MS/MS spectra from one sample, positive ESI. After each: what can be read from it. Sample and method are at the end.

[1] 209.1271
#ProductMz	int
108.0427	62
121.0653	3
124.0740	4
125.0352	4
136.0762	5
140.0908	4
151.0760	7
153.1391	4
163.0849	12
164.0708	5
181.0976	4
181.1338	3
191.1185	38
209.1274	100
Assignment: Ion formula probably C9H18N2NaO2+. (p = 0.61). Retention 74 s.
Peak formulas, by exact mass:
  108.0427 = C4H7NNaO+
  121.0653 = C8H9O+ (CH9N2NaO lost)
  124.0740 = C5H11NNaO+ (C4H7NO lost)
  136.0762 = C8H10NO+ (CH8NNaO lost)
  163.0849 = C7H12N2NaO+ (C2H6O lost)
  209.1274 = C9H18N2NaO2+ precursor

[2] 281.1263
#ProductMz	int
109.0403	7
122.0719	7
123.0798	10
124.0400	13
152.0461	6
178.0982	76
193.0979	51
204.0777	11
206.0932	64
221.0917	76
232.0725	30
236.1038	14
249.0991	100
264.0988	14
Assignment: Likely formula C12H16N4O4 ([M+H]+, ion C12H17N4O4+). (p = 0.85). Retention 74 s.
Peak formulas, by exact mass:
  109.0403 = C5H5N2O+
  122.0719 = C6H8N3+
  124.0400 = C6H6NO2+
  152.0461 = C6H6N3O2+
  178.0982 = C9H12N3O+
  193.0979 = C10H13N2O2+ (C2H4N2O2 lost)
  204.0777 = C10H10N3O2+ (C2H7NO2 lost)
  206.0932 = C10H12N3O2+ (C2H5NO2 lost)
  232.0725 = C11H10N3O3+ (CH7NO lost)
  236.1038 = C11H14N3O3+ (CH3NO lost)
  249.0991 = C11H13N4O3+ (CH4O lost)
  264.0988 = C12H14N3O4+ (NH3 lost)

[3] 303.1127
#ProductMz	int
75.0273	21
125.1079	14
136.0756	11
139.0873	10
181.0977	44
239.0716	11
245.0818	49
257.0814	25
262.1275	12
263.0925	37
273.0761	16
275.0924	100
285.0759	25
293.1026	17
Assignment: Low-mass fragments fit 139.0873 C7H11N2O+, 125.1079 C7H13N2+. Retention 75 s.

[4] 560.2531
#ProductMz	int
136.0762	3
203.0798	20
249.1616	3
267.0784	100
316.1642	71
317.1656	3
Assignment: Ion formula probably C25H39N5NaO6S+. (p = 0.52). Retention 75 s.
Peak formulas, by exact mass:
  203.0798 = C9H12N2NaO2+

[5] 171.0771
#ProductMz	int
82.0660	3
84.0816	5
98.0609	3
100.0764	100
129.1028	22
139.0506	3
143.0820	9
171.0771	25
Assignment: Likely formula C7H10N2O3 ([M+H]+, ion C7H11N2O3+). (p = 0.75). Retention 76 s.
Peak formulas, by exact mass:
  84.0816 = C5H10N+ (C2HNO3 lost)
  100.0764 = C5H10NO+ (C2HNO2 lost)
  143.0820 = C6H11N2O2+ (CO lost)
  171.0771 = C7H11N2O3+ precursor

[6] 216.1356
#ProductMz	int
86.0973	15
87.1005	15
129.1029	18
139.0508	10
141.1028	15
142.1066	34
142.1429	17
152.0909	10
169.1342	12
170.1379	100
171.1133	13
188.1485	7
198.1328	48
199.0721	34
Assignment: Mass differences fit CH3NO to 171.1133, C2H5NO2 to 141.1028. Low-mass fragments fit 169.1342 C9H17N2O+, 141.1028 C7H13N2O+, 129.1029 C6H13N2O+, 86.0973 C5H12N+. Commonly read as 86.0973 (leucine or isoleucine immonium), though other structures fit. Retention 77 s.

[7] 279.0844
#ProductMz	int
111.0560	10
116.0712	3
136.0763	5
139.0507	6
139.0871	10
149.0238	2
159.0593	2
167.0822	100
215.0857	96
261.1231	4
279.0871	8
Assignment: Formula candidates: C10H19N2O3S2+ (score 0.79, explains 93%). Top candidate: [M+H]+ of C10H18N2O3S2. Under C10H19N2O3S2+: assigned ions: 215.0857 C9H15N2O2S+, 167.0822 C8H11N2O2+, 139.0871 C7H11N2O+, 139.0507 C6H7N2O2+, 136.0763 C8H10NO+, 111.0560 C5H7N2O+. Retention 79 s.

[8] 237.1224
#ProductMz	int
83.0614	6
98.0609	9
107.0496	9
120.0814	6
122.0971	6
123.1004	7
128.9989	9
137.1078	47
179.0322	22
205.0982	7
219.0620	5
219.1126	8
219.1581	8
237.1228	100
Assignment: Likely formula C10H18N2O3 ([M+Na]+, ion C10H18N2NaO3+). This ion alone may not settle the call. (p = 0.83). Retention 79 s.
Peak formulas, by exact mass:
  83.0614 = C4H7N2+
  98.0609 = C5H8NO+
  107.0496 = C7H7O+
  120.0814 = C8H10N+
  122.0971 = C8H12N+
  137.1078 = C8H13N2+
  237.1228 = C10H18N2NaO3+ precursor

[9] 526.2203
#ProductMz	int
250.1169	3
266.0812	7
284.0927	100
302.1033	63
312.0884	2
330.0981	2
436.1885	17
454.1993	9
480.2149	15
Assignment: Ion formula probably C27H32N3O8+. (p = 0.58). Retention 81 s.
Peak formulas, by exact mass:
  284.0927 = C16H14NO4+
  302.1033 = C16H16NO5+
  436.1885 = C24H26N3O5+ (C3H6O3 lost)
  454.1993 = C24H28N3O6+ (C3H4O2 lost)
  480.2149 = C26H30N3O6+ (CH2O2 lost)

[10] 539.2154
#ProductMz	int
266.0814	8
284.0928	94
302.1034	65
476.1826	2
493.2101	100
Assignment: Mass differences fit CH2O2 to 493.2101. Formula candidates: C27H31N4O8+ (score 0.18, explains 100%). Retention 82 s.

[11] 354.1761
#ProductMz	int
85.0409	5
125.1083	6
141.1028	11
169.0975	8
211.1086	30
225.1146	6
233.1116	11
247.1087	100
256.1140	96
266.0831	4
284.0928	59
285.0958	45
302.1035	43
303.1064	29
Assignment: Low-mass fragments fit 141.1028 C7H13N2O+, 125.1083 C7H13N2+. Retention 82 s.

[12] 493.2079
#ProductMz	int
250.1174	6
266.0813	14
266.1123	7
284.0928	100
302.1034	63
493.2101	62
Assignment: Formula candidates: C24H30N4NaO6+ (score 0.31, explains 96%). Retention 82 s.

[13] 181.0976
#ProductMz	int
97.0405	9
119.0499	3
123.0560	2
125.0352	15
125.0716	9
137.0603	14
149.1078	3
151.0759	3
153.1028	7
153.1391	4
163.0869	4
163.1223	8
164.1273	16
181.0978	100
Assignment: Ion formula probably C9H13N2O2+. (p = 0.68). Retention 83 s.
Peak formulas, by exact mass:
  97.0405 = C4H5N2O+ (C5H8O lost)
  119.0499 = C8H7O+ (CH6N2O lost)
  123.0560 = C6H7N2O+ (C3H6O lost)
  125.0352 = C5H5N2O2+ (C4H8 lost)
  125.0716 = C6H9N2O+ (C3H4O lost)
  137.0603 = C8H9O2+ (CH4N2 lost)
  153.1028 = C8H13N2O+ (CO lost)
  163.0869 = C9H11N2O+ (H2O lost)
  181.0978 = C9H13N2O2+ precursor

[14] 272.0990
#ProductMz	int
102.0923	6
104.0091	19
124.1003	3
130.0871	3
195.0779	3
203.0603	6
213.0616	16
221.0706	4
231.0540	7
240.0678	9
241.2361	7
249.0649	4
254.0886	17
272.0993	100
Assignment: Mass differences fit H2O to 254.0886. Retention 84 s.

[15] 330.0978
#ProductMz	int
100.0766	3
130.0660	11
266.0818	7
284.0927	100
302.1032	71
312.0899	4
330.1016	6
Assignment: Ion formula probably C17H16NO6+. (p = 0.87). Retention 84 s.
Peak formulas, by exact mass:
  130.0660 = C9H8N+
  266.0818 = C16H12NO3+ (CH2O2 + H2O lost)
  284.0927 = C16H14NO4+ (CH2O2 lost)
  302.1032 = C16H16NO5+ (CO lost)
  330.1016 = C17H16NO6+ precursor

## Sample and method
Organisms in the study include: Epicoccum, Bacillus
Acquired on: Q Exactive
Preparation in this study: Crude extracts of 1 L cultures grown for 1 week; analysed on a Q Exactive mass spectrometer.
Study design: Crude extracts of fungal and bacterial strains isolated from citrus trees under high citrus greening (HLB) pressure were profiled by LC-MS. All strains inhibited Liberibacter crescens in vitro. The design has no replicated comparison groups.
This injection: time: 1 week; material: crude extract of culture
Dataset: Florida Citrus Strains crude extracts - 02212020
